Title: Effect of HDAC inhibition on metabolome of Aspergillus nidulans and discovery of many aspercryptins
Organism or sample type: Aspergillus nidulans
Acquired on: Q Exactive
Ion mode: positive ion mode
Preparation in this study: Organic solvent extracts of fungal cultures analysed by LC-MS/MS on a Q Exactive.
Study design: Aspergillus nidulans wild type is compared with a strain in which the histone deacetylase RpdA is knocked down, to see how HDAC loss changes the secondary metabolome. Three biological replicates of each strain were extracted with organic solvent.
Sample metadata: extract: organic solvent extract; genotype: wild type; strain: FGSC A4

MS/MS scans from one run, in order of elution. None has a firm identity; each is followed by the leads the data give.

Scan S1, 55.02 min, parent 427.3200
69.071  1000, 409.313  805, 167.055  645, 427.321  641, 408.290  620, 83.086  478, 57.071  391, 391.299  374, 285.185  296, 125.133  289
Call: Likely formula C28H42O3 ([M+H]+, ion C28H43O3+). Confidence 0.72.
Peak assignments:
- 57.071: C4H9+
- 69.071: C5H9+
- 83.086: C6H11+
- 125.133: C9H17+
- 409.313: C28H41O2+ (H2O lost)
- 427.321: precursor

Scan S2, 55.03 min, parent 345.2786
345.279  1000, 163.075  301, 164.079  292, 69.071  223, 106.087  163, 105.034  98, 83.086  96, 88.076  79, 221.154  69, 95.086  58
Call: Best ion formula, uncertain: C23H37O2+. Confidence 0.65.
Peak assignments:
- 69.071: C5H9+
- 83.086: C6H11+
- 95.086: C7H11+
- 105.034: C7H5O+
- 163.075: C10H11O2+
- 221.154: C14H21O2+
- 345.279: precursor

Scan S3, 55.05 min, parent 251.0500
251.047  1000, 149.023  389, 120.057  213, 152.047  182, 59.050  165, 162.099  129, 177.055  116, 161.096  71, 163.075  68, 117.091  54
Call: Unknown.

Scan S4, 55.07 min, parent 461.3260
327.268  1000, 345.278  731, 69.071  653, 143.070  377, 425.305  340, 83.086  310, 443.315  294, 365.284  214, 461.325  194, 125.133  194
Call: Ion formula C28H45O5+; adduct and structure open. Confidence 0.97.
Peak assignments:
- 69.071: C5H9+
- 83.086: C6H11+
- 125.133: C9H17+
- 143.070: C7H11O3+
- 365.284: C26H37O+ (C2H8O4 lost)
- 425.305: C28H41O3+ (2 H2O lost)
- 443.315: C28H43O4+ (H2O lost)
- 461.325: precursor

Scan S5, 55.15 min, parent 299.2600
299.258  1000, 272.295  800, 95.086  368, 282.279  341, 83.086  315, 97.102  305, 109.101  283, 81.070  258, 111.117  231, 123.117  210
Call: Low-mass fragments fit 123.117 C9H15+, 111.117 C8H15+, 109.101 C8H13+, 97.102 C7H13+, 95.086 C7H11+, 83.086 C6H11+, 81.070 C6H9+.

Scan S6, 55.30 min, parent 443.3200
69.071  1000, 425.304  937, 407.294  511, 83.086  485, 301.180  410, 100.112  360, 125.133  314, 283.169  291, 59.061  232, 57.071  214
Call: Low-mass fragments fit 125.133 C9H17+, 100.112 C6H14N+, 83.086 C6H11+, 69.071 C5H9+.

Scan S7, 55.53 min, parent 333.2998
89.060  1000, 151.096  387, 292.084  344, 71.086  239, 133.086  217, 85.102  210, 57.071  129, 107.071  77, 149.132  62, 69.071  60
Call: [M+H]+ of C19H40O4; a weak lead is 2-[2-(2-tridecoxyethoxy)ethoxy]ethanol, CCCCCCCCCCCCCOCCOCCOCCO or something close to it. Likely class: Organooxygen compounds. Confidence 0.61.
Chance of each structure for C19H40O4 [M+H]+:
- 2-[2-(2-tridecoxyethoxy)ethoxy]ethanol, CCCCCCCCCCCCCOCCOCCOCCO (61%)
- 2-[2-[2-(11-methyldodecoxy)ethoxy]ethoxy]ethanol, CC(C)CCCCCCCCCCOCCOCCOCCO (4%)
- none of these (35%)
Peak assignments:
- 57.071: C4H9+
- 69.071: C5H9+
- 71.086: C5H11+
- 85.102: C6H13+
- 107.071: C4H11O3+
- 149.132: C11H17+
- 151.096: C6H15O4+

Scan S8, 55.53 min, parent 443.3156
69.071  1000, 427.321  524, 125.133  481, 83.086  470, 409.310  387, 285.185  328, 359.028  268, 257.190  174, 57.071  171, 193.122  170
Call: Best ion formula, uncertain: C28H43O4+. Confidence 0.84.
Peak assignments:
- 57.071: C4H9+
- 69.071: C5H9+
- 83.086: C6H11+
- 125.133: C9H17+
- 193.122: C12H17O2+
- 257.190: C18H25O+
- 285.185: C19H25O2+

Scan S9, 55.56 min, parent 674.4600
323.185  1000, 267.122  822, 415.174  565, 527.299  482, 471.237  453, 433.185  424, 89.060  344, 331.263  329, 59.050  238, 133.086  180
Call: Best ion formula, uncertain: C39H64NO8+.

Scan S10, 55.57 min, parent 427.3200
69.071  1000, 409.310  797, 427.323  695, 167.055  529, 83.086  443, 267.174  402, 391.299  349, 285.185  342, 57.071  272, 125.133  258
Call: Likely formula C28H42O3 ([M+H]+, ion C28H43O3+). Likely class: Steroids and steroid derivatives. Confidence 0.78.
Chance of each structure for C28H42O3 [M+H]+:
- 5,8-Epidioxyergosta-6,9(11),22-trien-3-ol, CC(C)C(C)C=CC(C)C1CCC2C34C=CC5(CC(O)CCC5(C)C3=CCC12C)OO4 (7%)
- CC(C)C(C)C=CC(C)C1CCC2C3C(=O)C4OC45CC(O)CCC5(C)C3=CCC12C (6%)
- none of these (87%)
Peak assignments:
- 57.071: C4H9+
- 69.071: C5H9+
- 83.086: C6H11+
- 125.133: C9H17+
- 267.174: C19H23O+
- 285.185: C19H25O2+
- 391.299: C28H39O+ (2 H2O lost)
- 409.310: C28H41O2+ (H2O lost)
- 427.323: precursor

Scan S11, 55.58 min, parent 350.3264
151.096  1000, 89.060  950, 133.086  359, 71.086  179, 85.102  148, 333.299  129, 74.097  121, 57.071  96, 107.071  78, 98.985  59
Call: [M+NH4]+ of C19H40O4; a weak lead is 2-[2-(2-tridecoxyethoxy)ethoxy]ethanol, CCCCCCCCCCCCCOCCOCCOCCO or something close to it. Likely class: Organooxygen compounds. Confidence 0.57.
Chance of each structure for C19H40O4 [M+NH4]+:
- 2-[2-(2-tridecoxyethoxy)ethoxy]ethanol, CCCCCCCCCCCCCOCCOCCOCCO (57%)
- 2-[2-[2-(11-methyldodecoxy)ethoxy]ethoxy]ethanol, CC(C)CCCCCCCCCCOCCOCCOCCO (7%)
- none of these (36%)
Peak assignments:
- 57.071: C4H9+
- 71.086: C5H11+
- 85.102: C6H13+
- 107.071: C4H11O3+
- 151.096: C6H15O4+

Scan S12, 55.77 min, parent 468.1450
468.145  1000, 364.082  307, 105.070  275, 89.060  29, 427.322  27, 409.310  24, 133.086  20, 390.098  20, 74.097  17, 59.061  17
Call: Formula candidates: C28H22NO6+ (77% of fragment height). If C28H22NO6+: main product ions: 390.098 C22H16NO6+, 364.082 C20H14NO6+, 105.070 C8H9+.

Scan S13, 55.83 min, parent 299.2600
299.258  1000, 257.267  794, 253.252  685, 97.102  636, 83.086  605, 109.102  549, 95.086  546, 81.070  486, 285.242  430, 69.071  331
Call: Low-mass fragments fit 109.102 C8H13+, 97.102 C7H13+, 95.086 C7H11+, 83.086 C6H11+, 81.070 C6H9+, 69.071 C5H9+.

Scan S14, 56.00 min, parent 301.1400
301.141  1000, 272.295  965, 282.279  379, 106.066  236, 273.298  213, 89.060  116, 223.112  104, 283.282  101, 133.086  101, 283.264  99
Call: Low-mass fragments fit 133.086 C6H13O3+, 106.066 C7H8N+, 89.060 C4H9O2+.

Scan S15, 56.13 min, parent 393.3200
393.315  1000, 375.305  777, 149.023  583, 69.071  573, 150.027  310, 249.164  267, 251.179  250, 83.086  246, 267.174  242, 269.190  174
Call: Low-mass fragments fit 83.086 C6H11+, 69.071 C5H9+.

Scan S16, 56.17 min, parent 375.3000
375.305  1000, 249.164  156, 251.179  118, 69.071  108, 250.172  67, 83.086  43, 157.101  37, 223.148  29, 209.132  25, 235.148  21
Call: Low-mass fragments fit 157.101 C12H13+, 83.086 C6H11+, 69.071 C5H9+. Formula candidates: C23H39N2O2+ (42% of fragment height).

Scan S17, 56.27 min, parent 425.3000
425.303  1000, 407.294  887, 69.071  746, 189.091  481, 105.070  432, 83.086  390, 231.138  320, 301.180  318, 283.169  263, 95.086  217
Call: Low-mass fragments fit 105.070 C8H9+, 95.086 C7H11+, 83.086 C6H11+, 69.071 C5H9+.

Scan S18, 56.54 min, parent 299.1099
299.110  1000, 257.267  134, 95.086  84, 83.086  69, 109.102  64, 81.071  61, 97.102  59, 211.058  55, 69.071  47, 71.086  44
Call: Best ion formula, uncertain: C12H20NaO7+. The call may need more than this one scan. Confidence 0.62.
Chance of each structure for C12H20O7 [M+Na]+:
- Triethyl citrate, CCOC(=O)CC(O)(CC(=O)OCC)C(=O)OCC (20%)
- none of these (80%)
Peak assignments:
- 69.071: C5H9+
- 71.086: C5H11+
- 81.071: C6H9+
- 83.086: C6H11+
- 95.086: C7H11+
- 97.102: C7H13+
- 109.102: C8H13+
- 211.058: C8H12NaO5+ (C4H8O2 lost)
- 299.110: precursor

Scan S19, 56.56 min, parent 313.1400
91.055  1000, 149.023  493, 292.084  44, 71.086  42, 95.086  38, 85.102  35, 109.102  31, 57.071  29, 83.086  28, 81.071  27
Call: Low-mass fragments fit 91.055 C7H7+. Commonly read as 91.055 (benzyl or tropylium), though other structures fit. Formula candidates: C14H21N2O6+ (82% of fragment height).

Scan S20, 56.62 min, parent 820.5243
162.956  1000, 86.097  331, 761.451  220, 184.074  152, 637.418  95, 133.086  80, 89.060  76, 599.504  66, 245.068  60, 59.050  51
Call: Precursor loses C3H9N to 761.451. Low-mass fragments fit 133.086 C6H13O3+, 89.060 C4H9O2+, 86.097 C5H12N+.

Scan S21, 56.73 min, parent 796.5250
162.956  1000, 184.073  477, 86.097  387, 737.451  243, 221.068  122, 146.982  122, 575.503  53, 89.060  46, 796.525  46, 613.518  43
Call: Best ion formula, uncertain: C42H80KNO8P+. Confidence 0.50.
Peak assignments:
- 86.097: C5H12N+
- 162.956: C2H5KO4P+
- 221.068: C11H11NO4+•
- 796.525: precursor

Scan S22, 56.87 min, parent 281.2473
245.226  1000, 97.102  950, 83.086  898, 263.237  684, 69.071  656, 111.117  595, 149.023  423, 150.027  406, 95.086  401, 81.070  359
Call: Likely formula C18H32O2 ([M+H]+, ion C18H33O2+). Likely class: Fatty Acyls. Confidence 0.82.
Peak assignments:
- 69.071: C5H9+
- 81.070: C6H9+
- 83.086: C6H11+
- 95.086: C7H11+
- 97.102: C7H13+
- 111.117: C8H15+
- 245.226: C18H29+ (2 H2O lost)
- 263.237: C18H31O+ (H2O lost)

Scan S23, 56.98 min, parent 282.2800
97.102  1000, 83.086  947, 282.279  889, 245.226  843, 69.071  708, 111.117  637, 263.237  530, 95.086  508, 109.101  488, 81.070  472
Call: Likely formula C18H35NO ([M+H]+, ion C18H36NO+). Confidence 0.86.
Peak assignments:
- 69.071: C5H9+
- 81.070: C6H9+
- 83.086: C6H11+
- 95.086: C7H11+
- 97.102: C7H13+
- 109.101: C8H13+
- 111.117: C8H15+
- 282.279: precursor

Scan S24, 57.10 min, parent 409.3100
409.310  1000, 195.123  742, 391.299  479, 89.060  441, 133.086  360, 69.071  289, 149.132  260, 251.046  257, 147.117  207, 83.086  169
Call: Ion formula C28H41O2+; adduct and structure open. This scan alone may not settle the call. Confidence 0.97.
Peak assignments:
- 69.071: C5H9+
- 83.086: C6H11+
- 147.117: C11H15+
- 149.132: C11H17+
- 391.299: C28H39O+ (H2O lost)
- 409.310: precursor

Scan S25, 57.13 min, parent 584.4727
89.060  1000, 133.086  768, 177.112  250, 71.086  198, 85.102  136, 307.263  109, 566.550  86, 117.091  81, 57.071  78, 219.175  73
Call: [M+NH4]+ of C30H62O9; a weak lead is CCCCCCCCCCCCCCOCCOCCOCCOCCOCCOCCOCCOCCO or something close to it. Likely class: Organooxygen compounds. Confidence 0.55.
Chance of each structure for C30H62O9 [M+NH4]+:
- CCCCCCCCCCCCCCOCCOCCOCCOCCOCCOCCOCCOCCO (55%)
- none of these (45%)
Peak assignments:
- 57.071: C4H9+
- 71.086: C5H11+
- 85.102: C6H13+
- 89.060: C4H9O2+
- 117.091: C6H13O2+
- 133.086: C6H13O3+
- 177.112: C8H17O4+
- 219.175: C15H23O+
- 307.263: C20H35O2+

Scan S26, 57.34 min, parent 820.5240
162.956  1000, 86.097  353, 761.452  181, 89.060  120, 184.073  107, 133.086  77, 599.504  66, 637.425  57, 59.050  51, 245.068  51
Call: Precursor loses C3H9N to 761.452. Low-mass fragments fit 133.086 C6H13O3+, 89.060 C4H9O2+, 86.097 C5H12N+.

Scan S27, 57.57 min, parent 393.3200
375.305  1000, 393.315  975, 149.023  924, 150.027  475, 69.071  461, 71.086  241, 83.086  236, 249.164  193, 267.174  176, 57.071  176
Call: Low-mass fragments fit 83.086 C6H11+, 71.086 C5H11+, 69.071 C5H9+.

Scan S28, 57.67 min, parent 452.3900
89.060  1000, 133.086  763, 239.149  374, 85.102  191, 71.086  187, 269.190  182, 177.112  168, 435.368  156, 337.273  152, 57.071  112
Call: Low-mass fragments fit 133.086 C6H13O3+, 89.060 C4H9O2+, 85.102 C6H13+, 71.086 C5H11+. Commonly read as 133.086 (polyethylene glycol unit), 89.060 (polyethylene glycol unit), though other structures fit.

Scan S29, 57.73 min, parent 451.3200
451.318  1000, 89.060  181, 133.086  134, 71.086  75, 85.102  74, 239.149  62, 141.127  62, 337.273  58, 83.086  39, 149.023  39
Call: Low-mass fragments fit 141.127 C9H17O+, 133.086 C6H13O3+, 89.060 C4H9O2+, 85.102 C6H13+, 83.086 C6H11+, 71.086 C5H11+. Commonly read as 133.086 (polyethylene glycol unit), 89.060 (polyethylene glycol unit), though other structures fit.

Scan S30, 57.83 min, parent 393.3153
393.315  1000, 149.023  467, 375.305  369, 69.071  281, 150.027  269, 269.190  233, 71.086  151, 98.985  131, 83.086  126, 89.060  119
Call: Best ion formula, uncertain: C28H41O+. This scan alone may not settle the call. Confidence 0.77.
Peak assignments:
- 69.071: C5H9+
- 71.086: C5H11+
- 83.086: C6H11+
- 269.190: C19H25O+
- 375.305: C28H39+ (H2O lost)
- 393.315: precursor

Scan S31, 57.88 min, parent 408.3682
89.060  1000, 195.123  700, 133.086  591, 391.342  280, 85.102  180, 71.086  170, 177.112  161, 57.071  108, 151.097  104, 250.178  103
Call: [M+NH4]+ of C22H46O5; a weak lead is 2-[2-[2-(2-tetradecoxyethoxy)ethoxy]ethoxy]ethanol, CCCCCCCCCCCCCCOCCOCCOCCOCCO or something close to it. Likely class: Organooxygen compounds. Confidence 0.67.
Chance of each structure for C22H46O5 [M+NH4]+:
- 2-[2-[2-(2-tetradecoxyethoxy)ethoxy]ethoxy]ethanol, CCCCCCCCCCCCCCOCCOCCOCCOCCO (67%)
- none of these (33%)
Peak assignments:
- 57.071: C4H9+
- 71.086: C5H11+
- 85.102: C6H13+
- 151.097: C6H15O4+
- 195.123: C8H19O5+
- 391.342: C22H47O5+ (NH3 lost)

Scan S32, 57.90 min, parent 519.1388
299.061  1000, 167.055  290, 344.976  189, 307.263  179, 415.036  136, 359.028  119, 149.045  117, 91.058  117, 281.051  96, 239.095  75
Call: Likely siloxane background ion. Confidence 0.95.

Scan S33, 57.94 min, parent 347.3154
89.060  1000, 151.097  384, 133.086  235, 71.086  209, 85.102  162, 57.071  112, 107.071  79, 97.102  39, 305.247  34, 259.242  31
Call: [M+H]+ of C20H42O4; probably 2-[2-(2-tetradecoxyethoxy)ethoxy]ethanol, CCCCCCCCCCCCCCOCCOCCOCCO or a near isomer. Likely class: Organooxygen compounds. Confidence 0.71.
Chance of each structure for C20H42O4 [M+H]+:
- 2-[2-(2-tetradecoxyethoxy)ethoxy]ethanol, CCCCCCCCCCCCCCOCCOCCOCCO (71%)
- none of these (29%)
Peak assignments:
- 57.071: C4H9+
- 71.086: C5H11+
- 85.102: C6H13+
- 107.071: C4H11O3+
- 151.097: C6H15O4+

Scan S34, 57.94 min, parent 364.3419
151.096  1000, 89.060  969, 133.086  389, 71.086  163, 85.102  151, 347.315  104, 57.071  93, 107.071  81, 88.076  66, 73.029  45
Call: [M+NH4]+ of C20H42O4; a weak lead is 2-[2-(2-tetradecoxyethoxy)ethoxy]ethanol, CCCCCCCCCCCCCCOCCOCCOCCO or something close to it. Likely class: Organooxygen compounds. Confidence 0.60.
Chance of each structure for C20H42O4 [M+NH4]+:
- 2-[2-(2-tetradecoxyethoxy)ethoxy]ethanol, CCCCCCCCCCCCCCOCCOCCOCCO (60%)
- none of these (40%)
Peak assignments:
- 57.071: C4H9+
- 71.086: C5H11+
- 73.029: C3H5O2+
- 85.102: C6H13+
- 107.071: C4H11O3+
- 151.096: C6H15O4+
- 347.315: C20H43O4+ (NH3 lost)
